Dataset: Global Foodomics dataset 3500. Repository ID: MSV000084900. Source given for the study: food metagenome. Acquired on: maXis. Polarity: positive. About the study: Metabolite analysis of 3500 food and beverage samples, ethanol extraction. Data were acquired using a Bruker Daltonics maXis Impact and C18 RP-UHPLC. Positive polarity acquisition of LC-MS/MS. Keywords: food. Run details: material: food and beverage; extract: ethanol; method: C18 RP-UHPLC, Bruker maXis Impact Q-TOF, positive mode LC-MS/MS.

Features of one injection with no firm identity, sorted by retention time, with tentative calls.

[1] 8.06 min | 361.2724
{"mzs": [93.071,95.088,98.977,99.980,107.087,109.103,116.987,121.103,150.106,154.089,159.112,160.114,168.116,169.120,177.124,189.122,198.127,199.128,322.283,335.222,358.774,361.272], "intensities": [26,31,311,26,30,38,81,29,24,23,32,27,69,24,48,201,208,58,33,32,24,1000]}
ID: By mass alone: 160.114 C11H14N+, 93.071 C7H9+. No confident formula. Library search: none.

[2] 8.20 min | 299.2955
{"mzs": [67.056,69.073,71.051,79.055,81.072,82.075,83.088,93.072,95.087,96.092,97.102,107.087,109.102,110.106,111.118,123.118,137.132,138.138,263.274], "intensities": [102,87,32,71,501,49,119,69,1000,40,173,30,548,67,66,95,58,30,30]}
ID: Ion C19H39O2+, likely [M+H]+ of C19H38O2; structure open. This scan alone may not settle the call.
Candidates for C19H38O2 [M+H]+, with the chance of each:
- 0.10 10-hydroxynonadecan-2-one, CCCCCCCCCC(O)CCCCCCCC(C)=O
- 0.03 11-hydroxynonadecan-2-one, CCCCCCCCC(O)CCCCCCCCC(C)=O
- 0.87 other
Peaks:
- m/z 79.055 C6H7+
- m/z 95.087 C7H11+
- m/z 97.102 C7H13+
- m/z 109.102 C8H13+ (loss of C11H26O2)
- m/z 111.118 C8H15+ (loss of C11H24O2)
- m/z 123.118 C9H15+ (loss of C10H24O2)

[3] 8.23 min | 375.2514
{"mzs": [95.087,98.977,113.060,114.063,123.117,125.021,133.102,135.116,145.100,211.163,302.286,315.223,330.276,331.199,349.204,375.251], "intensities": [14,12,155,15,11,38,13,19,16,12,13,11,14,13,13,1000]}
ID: Best ion formula, uncertain: C21H36NaO4+.
Peaks:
- m/z 95.087 C7H11+
- m/z 113.060 C6H9O2+
- m/z 123.117 C9H15+
- m/z 125.021 C4H6NaO3+
- m/z 133.102 C10H13+
- m/z 375.251 C21H36NaO4+ (precursor)

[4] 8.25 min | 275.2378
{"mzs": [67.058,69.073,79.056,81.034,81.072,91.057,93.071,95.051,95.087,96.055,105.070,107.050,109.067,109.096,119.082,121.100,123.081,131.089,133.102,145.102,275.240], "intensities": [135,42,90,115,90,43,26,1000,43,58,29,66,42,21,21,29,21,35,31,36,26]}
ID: Best ion formula, uncertain: C19H31O+. The call may need more than this one scan. Much of the strong signal is not assigned to this ion.

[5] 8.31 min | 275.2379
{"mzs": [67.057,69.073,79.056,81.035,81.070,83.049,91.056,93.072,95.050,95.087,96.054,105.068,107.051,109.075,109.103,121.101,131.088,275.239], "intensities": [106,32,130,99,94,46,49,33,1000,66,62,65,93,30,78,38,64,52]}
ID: Best ion formula, uncertain: C19H31O+. The call may need more than this one scan.
Peaks:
- m/z 81.070 C6H9+ (loss of C13H22O)
- m/z 83.049 C5H7O+ (loss of C14H24)
- m/z 91.056 C7H7+ (loss of C12H24O)
- m/z 95.050 C6H7O+ (loss of C13H24)
- m/z 95.087 C7H11+ (loss of C12H20O)
- m/z 107.051 C7H7O+ (loss of C12H24)
- m/z 275.239 C19H31O+ (precursor)

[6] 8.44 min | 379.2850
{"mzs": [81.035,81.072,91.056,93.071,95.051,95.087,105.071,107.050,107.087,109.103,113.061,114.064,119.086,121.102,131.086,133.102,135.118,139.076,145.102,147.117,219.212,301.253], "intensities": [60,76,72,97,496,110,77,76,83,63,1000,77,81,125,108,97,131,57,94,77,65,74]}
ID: Ion C21H40NaO4+, likely [M+Na]+ of C21H40O4; structure open. This ion alone may not settle the call.
Peaks:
- m/z 93.071 C7H9+
- m/z 95.051 C6H7O+
- m/z 95.087 C7H11+
- m/z 107.050 C7H7O+
- m/z 107.087 C8H11+
- m/z 109.103 C8H13+
- m/z 113.061 C6H9O2+
- m/z 119.086 C9H11+
- m/z 121.102 C9H13+
- m/z 131.086 C10H11+
- m/z 133.102 C10H13+
- m/z 135.118 C10H15+
- m/z 139.076 C8H11O2+
- m/z 145.102 C11H13+
- m/z 147.117 C11H15+
- m/z 219.212 C16H27+ (loss of C5H13NaO4)

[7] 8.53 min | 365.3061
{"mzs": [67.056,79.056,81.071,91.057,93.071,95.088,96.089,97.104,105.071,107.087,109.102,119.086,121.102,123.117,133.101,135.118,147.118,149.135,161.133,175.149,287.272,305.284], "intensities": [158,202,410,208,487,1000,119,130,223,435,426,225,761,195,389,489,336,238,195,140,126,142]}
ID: The ion is C23H41O3+.
Peaks:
- m/z 81.071 C6H9+
- m/z 93.071 C7H9+
- m/z 105.071 C8H9+
- m/z 107.087 C8H11+
- m/z 109.102 C8H13+
- m/z 119.086 C9H11+
- m/z 121.102 C9H13+
- m/z 123.117 C9H15+
- m/z 135.118 C10H15+
- m/z 147.118 C11H15+
- m/z 161.133 C12H17+
- m/z 175.149 C13H19+ (loss of C10H22O3)

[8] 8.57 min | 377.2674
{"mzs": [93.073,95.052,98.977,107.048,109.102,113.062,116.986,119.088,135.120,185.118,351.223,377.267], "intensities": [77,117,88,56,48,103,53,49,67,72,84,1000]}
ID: Best ion formula, uncertain: C21H38NaO4+.

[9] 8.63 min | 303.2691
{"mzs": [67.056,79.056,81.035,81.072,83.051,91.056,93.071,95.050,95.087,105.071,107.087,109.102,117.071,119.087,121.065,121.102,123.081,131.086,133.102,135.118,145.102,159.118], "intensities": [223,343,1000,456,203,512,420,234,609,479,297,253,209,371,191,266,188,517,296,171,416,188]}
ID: The ion is C21H35O+.
Candidates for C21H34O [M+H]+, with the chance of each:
- 0.11 2-[(8Z,11Z)-heptadeca-8,11-dienyl]furan, CCCCCC=CCC=CCCCCCCCc1ccco1
- 0.89 other
Peaks:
- m/z 91.056 C7H7+
- m/z 93.071 C7H9+
- m/z 95.050 C6H7O+
- m/z 95.087 C7H11+
- m/z 105.071 C8H9+ (loss of C13H26O)
- m/z 107.087 C8H11+ (loss of C13H24O)
- m/z 109.102 C8H13+ (loss of C13H22O)
- m/z 117.071 C9H9+ (loss of C12H26O)
- m/z 119.087 C9H11+ (loss of C12H24O)
- m/z 121.065 C8H9O+ (loss of C13H26)
- m/z 121.102 C9H13+ (loss of C12H22O)
- m/z 123.081 C8H11O+ (loss of C13H24)
- m/z 131.086 C10H11+ (loss of C11H24O)
- m/z 133.102 C10H13+ (loss of C11H22O)
- m/z 135.118 C10H15+ (loss of C11H20O)
- m/z 145.102 C11H13+ (loss of C10H22O)
- m/z 159.118 C12H15+ (loss of C9H20O)

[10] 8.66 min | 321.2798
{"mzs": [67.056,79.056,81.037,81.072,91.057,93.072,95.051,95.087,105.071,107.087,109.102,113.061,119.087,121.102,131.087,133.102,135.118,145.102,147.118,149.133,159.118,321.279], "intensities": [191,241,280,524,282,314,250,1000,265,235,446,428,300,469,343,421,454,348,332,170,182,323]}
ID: Best ion formula, uncertain: C21H37O2+. This ion alone may not settle the call.
Peaks:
- m/z 105.071 C8H9+
- m/z 107.087 C8H11+
- m/z 109.102 C8H13+
- m/z 119.087 C9H11+
- m/z 121.102 C9H13+
- m/z 133.102 C10H13+ (loss of C11H24O2)
- m/z 135.118 C10H15+ (loss of C11H22O2)
- m/z 145.102 C11H13+ (loss of C10H24O2)
- m/z 147.118 C11H15+ (loss of C10H22O2)
- m/z 149.133 C11H17+ (loss of C10H20O2)
- m/z 159.118 C12H15+ (loss of C9H22O2)
- m/z 321.279 C21H37O2+ (precursor)

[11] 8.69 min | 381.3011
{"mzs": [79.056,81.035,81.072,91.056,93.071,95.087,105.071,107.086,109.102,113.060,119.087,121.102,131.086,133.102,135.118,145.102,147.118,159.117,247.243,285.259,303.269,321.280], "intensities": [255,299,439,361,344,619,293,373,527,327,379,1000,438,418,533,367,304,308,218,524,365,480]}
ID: Ion C23H41O4+, likely [M+H]+ of C23H40O4; structure open.
Peaks:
- m/z 93.071 C7H9+
- m/z 105.071 C8H9+
- m/z 107.086 C8H11+
- m/z 109.102 C8H13+
- m/z 113.060 C6H9O2+
- m/z 119.087 C9H11+
- m/z 121.102 C9H13+
- m/z 131.086 C10H11+
- m/z 133.102 C10H13+
- m/z 135.118 C10H15+
- m/z 145.102 C11H13+
- m/z 147.118 C11H15+
- m/z 159.117 C12H15+
- m/z 247.243 C18H31+ (loss of C5H10O4)
- m/z 285.259 C21H33+ (loss of C2H8O4)
- m/z 303.269 C21H35O+ (loss of C2H6O3)
- m/z 321.280 C21H37O2+ (loss of C2H4O2)

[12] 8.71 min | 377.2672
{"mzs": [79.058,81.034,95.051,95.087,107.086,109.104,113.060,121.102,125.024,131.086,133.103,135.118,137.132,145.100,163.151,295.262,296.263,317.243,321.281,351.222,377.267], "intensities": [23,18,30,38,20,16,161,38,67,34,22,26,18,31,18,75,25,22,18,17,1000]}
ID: Best ion formula, uncertain: C21H38NaO4+.
Peaks:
- m/z 81.034 C5H5O+
- m/z 95.087 C7H11+
- m/z 107.086 C8H11+
- m/z 113.060 C6H9O2+
- m/z 121.102 C9H13+
- m/z 125.024 C6H5O3+
- m/z 131.086 C10H11+
- m/z 135.118 C10H15+
- m/z 295.262 C17H36NaO2+ (loss of C4H2O2)
- m/z 377.267 C21H38NaO4+ (precursor)

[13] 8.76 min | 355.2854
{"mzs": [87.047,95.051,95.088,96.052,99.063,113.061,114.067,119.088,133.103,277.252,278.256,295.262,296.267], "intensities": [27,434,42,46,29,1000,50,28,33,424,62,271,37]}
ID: The ion is C21H39O4+. This ion alone may not settle the call.

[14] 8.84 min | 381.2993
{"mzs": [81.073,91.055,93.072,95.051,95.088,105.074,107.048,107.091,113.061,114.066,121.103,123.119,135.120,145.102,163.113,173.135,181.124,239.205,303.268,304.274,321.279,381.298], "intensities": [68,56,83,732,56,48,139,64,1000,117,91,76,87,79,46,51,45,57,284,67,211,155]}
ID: Best ion formula, uncertain: C23H41O4+. This scan alone may not settle the call.

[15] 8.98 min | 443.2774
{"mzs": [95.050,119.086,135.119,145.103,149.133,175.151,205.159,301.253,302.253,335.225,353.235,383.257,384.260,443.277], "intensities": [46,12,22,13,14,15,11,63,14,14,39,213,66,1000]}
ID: Best ion formula, uncertain: C25H40NaO5+.
Candidates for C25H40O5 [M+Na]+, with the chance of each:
- 0.13 UNII-HU5FN3P28K, CC(=O)OC1CCC2(C)C(CCC3C2CCC2(C)C3CCC2(O)C(C)OC(C)=O)C1
- 0.05 COC1CC(=O)C2(C)C1C(OC(C)=O)CC1C3(C)CCC(O)C(C)(C)C3CCC12C
- 0.82 other
Peaks:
- m/z 95.050 C6H7O+
- m/z 119.086 C9H11+
- m/z 149.133 C11H17+
- m/z 205.159 C14H21O+
- m/z 335.225 C20H31O4+ (loss of C5H9NaO)
- m/z 353.235 C20H33O5+ (loss of C5H7Na)
- m/z 383.257 C23H36NaO3+ (loss of C2H4O2)
- m/z 443.277 C25H40NaO5+ (precursor)
